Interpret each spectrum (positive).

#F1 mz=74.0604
56.0500=48 C3H6N+, 57.0340=31 C3H5O+, 58.0296=4 C2H4NO+, 58.0378=1
59.5220=7, 60.0225=1, 60.5208=2, 68.4216=1
68.5271=2, 71.0300=5, 74.0603=100 C3H8NO+ (precursor)
ID: C3H8NO+; most likely C3H7NO as [M+H]+. No structure assigned. Elutes at 3.5 min.
Ranked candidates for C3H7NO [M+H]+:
Aminoacetone, CC(=O)CN 0.26
Propanamide, CCC(N)=O 0.04
3-Aminopropanal, NCCC=O 0.03
other 0.67

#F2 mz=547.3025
70.0657=21 C4H8N+, 81.0707=26 C6H9+, 86.0974=29 C5H12N+, 89.0605=27 C4H9O2+
93.0707=12 C7H9+, 95.0865=27 C7H11+, 103.0400=30 C4H7O3+, 107.0864=13 C8H11+
110.0714=88, 119.0864=13 C9H11+, 120.0821=10, 125.0972=11 C8H13O+
126.0222=95 C2H8NO3S+, 131.0869=13, 143.0870=10, 145.1029=17
147.1182=11, 156.0768=100, 157.1029=10, 159.1046=11 C11H13N+•
159.1190=25, 199.1503=12 C12H23S+, 209.1344=13, 213.1656=10
227.1463=10 C13H23OS+, 319.2476=27, 337.2584=44, 387.2527=73 C24H35O4+
388.2640=25, 395.3001=12, 413.3111=30 C24H45O3S+, 431.3237=23
462.2761=34, 494.2643=23, 512.2682=68 C26H42NO7S+, 513.2756=18 C26H43NO7S+•
ID: Tentative composition C26H47N2O8S+. This ion alone may not settle the call. Elutes at 3.4 min.

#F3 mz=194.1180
58.0655=15 C3H8N+, 67.0550=2, 79.0550=2, 81.0708=6 C6H9+
89.0606=2, 91.0548=2, 93.0709=7 C7H9+, 95.0861=2
105.0705=4 C8H9+, 107.0500=4 C7H7O+, 107.0868=6, 109.9597=2
113.9651=7, 119.0870=5, 121.1014=9 C9H13+, 126.9734=2
131.9763=6, 133.0667=2, 133.1027=3, 135.0443=56 C8H7O2+
135.0818=2, 135.1179=2, 136.0491=3, 137.0981=9
147.1188=6, 149.0615=2, 149.0975=3, 149.1346=5
149.9639=2, 152.0715=2, 161.0612=2, 163.0790=2
172.0847=5, 172.9790=2, 177.1295=5, 194.1179=100 C11H16NO2+ (precursor)
ID: C11H16NO2+; most likely C11H15NO2 as [M+H]+. No structure assigned. Elutes at 3.5 min.

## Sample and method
Source: Mus musculus
Mass spectrometer: Q-Exactive
Preparation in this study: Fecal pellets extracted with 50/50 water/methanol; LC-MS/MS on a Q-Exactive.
Sample: treatment: room air control; genotype: LDLR knockout; medium: high-fat diet; time: collection 10; dose: 8 weeks; latitude and longitude as deposited: 32.84 N, 117.26 W; extract: 50/50 water/methanol; cage: 3; material: feces; setting: On counter
Data set: Mouse Fecal Metabolites
